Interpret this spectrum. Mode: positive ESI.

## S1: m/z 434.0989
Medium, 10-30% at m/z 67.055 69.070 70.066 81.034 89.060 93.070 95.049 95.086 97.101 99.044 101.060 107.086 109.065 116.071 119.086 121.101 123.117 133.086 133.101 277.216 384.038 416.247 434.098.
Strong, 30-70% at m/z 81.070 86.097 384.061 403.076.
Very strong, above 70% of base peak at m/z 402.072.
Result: Precursor loses CH4O to 402.072. Candidate ion formulas, none certain: C22H16N3O7+ (85% of fragment height). Top candidate: [M+H]+ of C22H15N3O7. Under C22H16N3O7+: fragment formulas: 402.072 C21H12N3O6+, 99.044 C5H7O2+, 95.049 C6H7O+, 81.034 C5H5O+, 67.055 C5H7+. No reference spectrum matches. RT = 3.5 min

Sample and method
Source: Homo sapiens
Acquired on: Q Exactive
Study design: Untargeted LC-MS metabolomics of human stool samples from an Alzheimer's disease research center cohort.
Material: stool
Title: U19 Stanford ADRC Samples
Tags: metabolomics, stool samples
